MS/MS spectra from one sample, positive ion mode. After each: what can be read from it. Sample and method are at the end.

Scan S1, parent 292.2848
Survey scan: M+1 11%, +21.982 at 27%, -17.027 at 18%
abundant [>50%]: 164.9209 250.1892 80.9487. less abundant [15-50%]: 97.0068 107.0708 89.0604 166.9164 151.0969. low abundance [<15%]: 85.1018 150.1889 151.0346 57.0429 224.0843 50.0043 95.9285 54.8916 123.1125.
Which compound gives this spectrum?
The ion is C16H38NO3+. A better scan would help confirm this. Much of the strong signal is not assigned to this ion. Eluted at 2.1 min. Energy setting: 27.5.

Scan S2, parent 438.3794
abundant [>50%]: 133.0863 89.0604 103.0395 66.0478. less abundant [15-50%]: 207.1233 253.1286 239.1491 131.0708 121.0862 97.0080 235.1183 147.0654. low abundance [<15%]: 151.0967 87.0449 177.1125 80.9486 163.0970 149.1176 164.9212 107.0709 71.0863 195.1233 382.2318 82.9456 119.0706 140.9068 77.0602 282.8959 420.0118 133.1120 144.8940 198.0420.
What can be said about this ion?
Tentative composition C23H52NO6+. A better scan would help confirm this. Estimated probability 0.72. The spectrum may be mixed. Eluted at 2.1 min. Energy setting: 27.5.
Fragment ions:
- 71.0863: C5H11+
- 77.0602: C3H9O2+
- 87.0449: C4H7O2+
- 103.0395: C4H7O3+
- 107.0709: C4H11O3+
- 119.0706: C5H11O3+
- 121.0862: C5H13O3+
- 131.0708: C6H11O3+
- 147.0654: C6H11O4+
- 149.1176: C7H17O3+
- 151.0967: C6H15O4+
- 163.0970: C7H15O4+
- 195.1233: C8H19O5+
- 207.1233: C9H19O5+
- 239.1491: C10H23O6+ (loss of C13H29N)
Ranked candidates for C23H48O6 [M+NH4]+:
- 2-[2-[2-[2-(2-tridecoxyethoxy)ethoxy]ethoxy]ethoxy]ethanol, CCCCCCCCCCCCCOCCOCCOCCOCCOCCO 0.25
- CCCCCCCCC(CCCC)OCCOCCOCCOCCOCCO 0.03
- CCCCCCCC(CCCCC)OCCOCCOCCOCCOCCO 0.03
- other 0.69

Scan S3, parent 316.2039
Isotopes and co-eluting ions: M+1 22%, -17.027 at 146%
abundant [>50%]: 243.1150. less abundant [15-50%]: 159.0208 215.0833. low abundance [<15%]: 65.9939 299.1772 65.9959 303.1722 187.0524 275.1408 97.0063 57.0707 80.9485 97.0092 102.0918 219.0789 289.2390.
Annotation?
Tentative composition C16H31NO3P+. This ion alone may not settle the call. Estimated probability 0.69. Eluted at 2.1 min. Energy setting: 27.5.
Fragment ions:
- 57.0707: C4H9+
- 97.0063: CH6O3P+
- 159.0208: C6H8O3P+ (loss of C10H23N)
- 187.0524: C8H12O3P+ (loss of C8H19N)
- 215.0833: C10H16O3P+ (loss of C6H15N)
- 243.1150: C12H20O3P+ (loss of C4H11N)
- 299.1772: C16H28O3P+ (loss of NH3)

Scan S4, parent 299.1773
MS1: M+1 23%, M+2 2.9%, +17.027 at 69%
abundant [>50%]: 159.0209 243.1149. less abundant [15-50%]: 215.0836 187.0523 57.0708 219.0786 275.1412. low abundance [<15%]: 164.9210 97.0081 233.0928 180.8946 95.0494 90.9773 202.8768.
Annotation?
C16H28O3P+; most likely C16H27O3P as [M+H]+. No structure assigned. Likely class: Benzene and substituted derivatives. Estimated probability 0.70. Eluted at 2.1 min. Energy setting: 27.5.
Fragment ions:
- 57.0708: C4H9+
- 159.0209: C6H8O3P+ (loss of C10H20)
- 187.0523: C8H12O3P+ (loss of C8H16)
- 215.0836: C10H16O3P+ (loss of C6H12)
- 243.1149: C12H20O3P+ (loss of C4H8)
Ranked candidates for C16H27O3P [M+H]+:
- (2,4-ditert-butylphenyl) ethyl hydrogen phosphite, CCOP(O)Oc1ccc(C(C)(C)C)cc1C(C)(C)C 0.18
- other 0.82

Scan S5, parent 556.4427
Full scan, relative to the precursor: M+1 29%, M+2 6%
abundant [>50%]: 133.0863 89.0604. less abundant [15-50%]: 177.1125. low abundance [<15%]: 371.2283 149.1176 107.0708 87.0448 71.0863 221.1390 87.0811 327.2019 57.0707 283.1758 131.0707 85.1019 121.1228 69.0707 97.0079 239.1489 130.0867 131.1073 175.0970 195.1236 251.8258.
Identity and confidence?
Likely Octaethylene glycol monododecyl ether, CCCCCCCCCCCCOCCOCCOCCOCCOCCOCCOCCOCCO or a close isomer (C28H58O9, [M+NH4]+). Likely class: Organooxygen compounds. Estimated probability 0.70. Eluted at 2.1 min. Energy setting: 27.5.
Fragment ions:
- 87.0448: C4H7O2+
- 89.0604: C4H9O2+
- 107.0708: C4H11O3+
- 133.0863: C6H13O3+
- 149.1176: C7H17O3+
- 177.1125: C8H17O4+
- 371.2283: C16H35O9+ (loss of C12H27N)
Ranked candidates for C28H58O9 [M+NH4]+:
- Octaethylene glycol monododecyl ether, CCCCCCCCCCCCOCCOCCOCCOCCOCCOCCOCCOCCO 0.70
- other 0.30

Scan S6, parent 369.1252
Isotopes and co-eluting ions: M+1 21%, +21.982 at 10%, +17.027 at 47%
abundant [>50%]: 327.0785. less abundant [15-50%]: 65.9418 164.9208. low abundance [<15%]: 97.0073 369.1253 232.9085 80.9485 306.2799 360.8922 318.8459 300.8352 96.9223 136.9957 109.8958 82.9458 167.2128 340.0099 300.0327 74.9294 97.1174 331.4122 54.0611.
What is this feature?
Tentative composition C21H22O4P+. This spectrum alone may not be enough to confirm it. Estimated probability 0.71. Eluted at 2.1 min. Energy setting: 27.5.
Fragment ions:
- 327.0785: C18H16O4P+ (loss of C3H6)
- 369.1253: precursor
Ranked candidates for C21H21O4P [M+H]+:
- 2-Isopropylphenyl diphenyl phosphate, CC(C)c1ccccc1OP(=O)(Oc1ccccc1)Oc1ccccc1 0.10
- other 0.90

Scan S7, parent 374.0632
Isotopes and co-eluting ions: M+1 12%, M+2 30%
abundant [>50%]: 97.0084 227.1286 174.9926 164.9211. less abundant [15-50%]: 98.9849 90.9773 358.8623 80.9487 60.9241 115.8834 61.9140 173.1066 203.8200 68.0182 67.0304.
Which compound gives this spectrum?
Reads as inorganic or metal-containing ion. A better scan would help confirm this. Estimated probability 0.78. Eluted at 2.1 min. Energy setting: 27.5.

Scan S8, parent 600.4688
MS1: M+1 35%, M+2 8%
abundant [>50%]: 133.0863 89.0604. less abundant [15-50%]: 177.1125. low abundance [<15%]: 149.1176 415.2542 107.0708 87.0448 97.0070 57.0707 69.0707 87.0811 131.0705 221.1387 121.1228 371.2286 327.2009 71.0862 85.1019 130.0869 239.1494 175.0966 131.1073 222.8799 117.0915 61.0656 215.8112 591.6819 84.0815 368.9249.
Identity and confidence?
Likely Polidocanol, CCCCCCCCCCCCOCCOCCOCCOCCOCCOCCOCCOCCOCCO or a close isomer (C30H62O10, [M+NH4]+). Likely class: Organooxygen compounds. Estimated probability 0.85. Eluted at 2.0 min. Energy setting: 27.5.
Fragment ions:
- 57.0707: C4H9+
- 87.0448: C4H7O2+
- 89.0604: C4H9O2+
- 107.0708: C4H11O3+
- 133.0863: C6H13O3+
- 149.1176: C7H17O3+
- 177.1125: C8H17O4+
- 415.2542: C18H39O10+ (loss of C12H27N)
Ranked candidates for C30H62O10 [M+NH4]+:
- Polidocanol, CCCCCCCCCCCCOCCOCCOCCOCCOCCOCCOCCOCCOCCO 0.85
- other 0.15

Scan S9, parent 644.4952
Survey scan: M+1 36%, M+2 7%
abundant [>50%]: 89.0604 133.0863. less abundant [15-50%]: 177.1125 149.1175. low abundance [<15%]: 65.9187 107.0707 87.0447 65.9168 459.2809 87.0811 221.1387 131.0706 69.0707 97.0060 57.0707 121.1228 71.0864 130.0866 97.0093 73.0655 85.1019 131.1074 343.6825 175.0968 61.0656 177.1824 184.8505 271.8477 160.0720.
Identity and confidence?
C32H70NO11+; most likely C32H66O11 as [M+NH4]+. No structure assigned. Likely class: Organooxygen compounds. Estimated probability 0.87. Eluted at 2.0 min. Energy setting: 27.5.
Fragment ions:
- 87.0447: C4H7O2+
- 89.0604: C4H9O2+
- 107.0707: C4H11O3+
- 133.0863: C6H13O3+
- 149.1175: C7H17O3+
- 177.1125: C8H17O4+
Ranked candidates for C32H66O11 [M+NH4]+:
- CCCCCCCCCCCCOCCOCCOCCOCCOCCOCCOCCOCCOCCOCCO 0.37
- CC(C)CC(C)CC(CC(C)C)OCCOCCOCCOCCOCCOCCOCCOCCOCCOCCO 0.06
- CCCCCCCCCCC(C)OCCOCCOCCOCCOCCOCCOCCOCCOCCOCCO (in silico) 0.04
- other 0.53

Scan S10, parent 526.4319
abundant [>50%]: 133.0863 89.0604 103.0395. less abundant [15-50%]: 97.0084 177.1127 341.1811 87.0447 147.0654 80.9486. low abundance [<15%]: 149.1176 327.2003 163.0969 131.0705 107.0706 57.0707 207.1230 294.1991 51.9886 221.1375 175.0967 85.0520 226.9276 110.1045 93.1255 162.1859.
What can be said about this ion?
[M+NH4]+ of C27H56O8; a weak lead is CCCCCCCCCCCCCOCCOCCOCCOCCOCCOCCOCCO or something close to it. Likely class: Organooxygen compounds. Estimated probability 0.53. The spectrum may be mixed. Eluted at 2.0 min. Energy setting: 27.5.
Fragment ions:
- 57.0707: C4H9+
- 87.0447: C4H7O2+
- 103.0395: C4H7O3+
- 107.0706: C4H11O3+
- 131.0705: C6H11O3+
- 147.0654: C6H11O4+
- 149.1176: C7H17O3+
- 163.0969: C7H15O4+
- 175.0967: C8H15O4+
- 207.1230: C9H19O5+
Ranked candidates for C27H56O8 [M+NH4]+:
- CCCCCCCCCCCCCOCCOCCOCCOCCOCCOCCOCCO 0.53
- other 0.47

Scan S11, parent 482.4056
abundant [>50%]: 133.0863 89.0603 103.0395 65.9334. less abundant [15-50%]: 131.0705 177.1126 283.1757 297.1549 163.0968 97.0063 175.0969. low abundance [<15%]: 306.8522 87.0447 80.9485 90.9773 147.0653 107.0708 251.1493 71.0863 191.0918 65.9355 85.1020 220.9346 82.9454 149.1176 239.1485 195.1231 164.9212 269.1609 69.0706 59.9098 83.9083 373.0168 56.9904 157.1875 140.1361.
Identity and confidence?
Tentative composition C25H56NO7+. Estimated probability 0.56. The spectrum may be mixed. Eluted at 2.2 min. Energy setting: 27.5.
Fragment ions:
- 69.0706: C5H9+
- 71.0863: C5H11+
- 85.1020: C6H13+
- 87.0447: C4H7O2+
- 103.0395: C4H7O3+
- 107.0708: C4H11O3+
- 131.0705: C6H11O3+
- 147.0653: C6H11O4+
- 149.1176: C7H17O3+
- 163.0968: C7H15O4+
- 175.0969: C8H15O4+
- 191.0918: C8H15O5+
- 195.1231: C8H19O5+
- 251.1493: C11H23O6+
- 269.1609: C11H25O7+
- 283.1757: C12H27O7+ (loss of C13H29N)
Ranked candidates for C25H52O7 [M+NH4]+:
- CCCCCCCCCCCCCOCCOCCOCCOCCOCCOCCO 0.26
- CCCCCCCCCCCC(C)OCCOCCOCCOCCOCCOCCO (in silico) 0.03
- other 0.71

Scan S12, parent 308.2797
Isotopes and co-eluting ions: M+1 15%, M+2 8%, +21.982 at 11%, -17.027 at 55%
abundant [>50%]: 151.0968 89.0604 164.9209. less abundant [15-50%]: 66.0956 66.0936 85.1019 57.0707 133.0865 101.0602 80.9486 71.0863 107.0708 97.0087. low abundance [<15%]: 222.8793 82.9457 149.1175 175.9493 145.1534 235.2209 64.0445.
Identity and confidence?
C16H38NO4+; most likely C16H34O4 as [M+NH4]+. No structure assigned. Likely class: Organooxygen compounds. Estimated probability 0.80. Eluted at 2.1 min. Energy setting: 27.5.
Fragment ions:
- 57.0707: C4H9+
- 71.0863: C5H11+
- 85.1019: C6H13+
- 101.0602: C5H9O2+
- 107.0708: C4H11O3+
- 149.1175: C7H17O3+ (loss of C9H21NO)
- 151.0968: C6H15O4+ (loss of C10H23N)
Ranked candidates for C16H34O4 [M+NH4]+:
- 2-[2-(2-decoxyethoxy)ethoxy]ethanol, CCCCCCCCCCOCCOCCOCCO 0.30
- 2-[2-(2-decan-2-yloxyethoxy)ethoxy]ethanol, CCCCCCCCC(C)OCCOCCOCCO 0.17
- 2-[2-(2-decan-3-yloxyethoxy)ethoxy]ethanol, CCCCCCCC(CC)OCCOCCOCCO 0.03
- other 0.50

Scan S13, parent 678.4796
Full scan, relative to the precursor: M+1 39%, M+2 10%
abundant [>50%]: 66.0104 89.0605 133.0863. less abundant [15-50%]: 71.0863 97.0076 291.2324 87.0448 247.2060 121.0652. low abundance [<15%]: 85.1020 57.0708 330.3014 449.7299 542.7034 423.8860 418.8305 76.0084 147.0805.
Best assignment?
[M+NH4]+ of C35H64O11; a weak lead is CC(C)CCCCCCc1ccc(OCCOCCOCCOCCOCCOCCOCCOCCOCCOCCO)cc1 or something close to it. Likely class: Phenol ethers. Estimated probability 0.52. Eluted at 2.1 min. Energy setting: 27.5.
Fragment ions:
- 57.0708: C4H9+
- 66.0104: C4H2O+•
- 71.0863: C5H11+
- 85.1020: C6H13+
- 87.0448: C4H7O2+
- 89.0605: C4H9O2+
- 121.0652: C8H9O+
- 133.0863: C6H13O3+
- 147.0805: C10H11O+
- 247.2060: C17H27O+
- 291.2324: C19H31O2+
- 330.3014: C19H40NO3+
Ranked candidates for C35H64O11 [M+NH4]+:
- CCCCCCCCCc1ccc(OCCOCCOCCOCCOCCOCCOCCOCCOCCOCCO)cc1 0.29
- CCCCCCC(C)(C)c1ccc(OCCOCCOCCOCCOCCOCCOCCOCCOCCOCCO)cc1 0.14
- CC(C)C(C)CC(C)(C)c1ccc(OCCOCCOCCOCCOCCOCCOCCOCCOCCOCCO)cc1 0.06
- CC(C)CCCCCCc1ccc(OCCOCCOCCOCCOCCOCCOCCOCCOCCOCCO)cc1 0.03
- other 0.48

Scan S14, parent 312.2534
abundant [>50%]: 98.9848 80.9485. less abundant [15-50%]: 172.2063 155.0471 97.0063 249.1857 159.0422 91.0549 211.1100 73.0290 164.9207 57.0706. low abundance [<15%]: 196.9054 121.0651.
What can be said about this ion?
Tentative composition C18H34NO3+. This spectrum alone may not be enough to confirm it. The spectrum may be mixed. Eluted at 2.1 min. Energy setting: 27.5.

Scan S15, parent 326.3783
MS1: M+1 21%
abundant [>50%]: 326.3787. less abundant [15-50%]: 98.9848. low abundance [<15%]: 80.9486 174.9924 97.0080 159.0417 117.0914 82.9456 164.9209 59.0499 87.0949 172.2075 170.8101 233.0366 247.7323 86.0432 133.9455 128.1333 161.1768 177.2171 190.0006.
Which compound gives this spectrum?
Low-mass fragments fit 172.2075 C11H26N+, 117.0914 C6H13O2+, 59.0499 C3H7O+. No confident formula. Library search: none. Eluted at 2.1 min. Energy setting: 27.5.

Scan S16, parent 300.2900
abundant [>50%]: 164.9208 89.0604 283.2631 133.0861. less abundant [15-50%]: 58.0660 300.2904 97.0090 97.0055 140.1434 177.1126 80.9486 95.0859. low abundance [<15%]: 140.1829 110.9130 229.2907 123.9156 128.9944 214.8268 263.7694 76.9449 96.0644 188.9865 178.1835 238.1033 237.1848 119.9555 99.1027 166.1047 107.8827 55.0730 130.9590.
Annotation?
The ion is C18H38NO2+. Much of the strong signal is not assigned to this ion. The spectrum may be mixed. Eluted at 2.0 min. Energy setting: 27.5.

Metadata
Organism or sample type: Homo sapiens
MS platform: Thermo Q Exactive Orbitrap
Treatment: adipogenic differentiation cocktail
Extract: hexane phase
Time: day 12
Material: Adipocyte spheroids
Method: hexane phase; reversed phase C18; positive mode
Strain: TERT-hWA
Study: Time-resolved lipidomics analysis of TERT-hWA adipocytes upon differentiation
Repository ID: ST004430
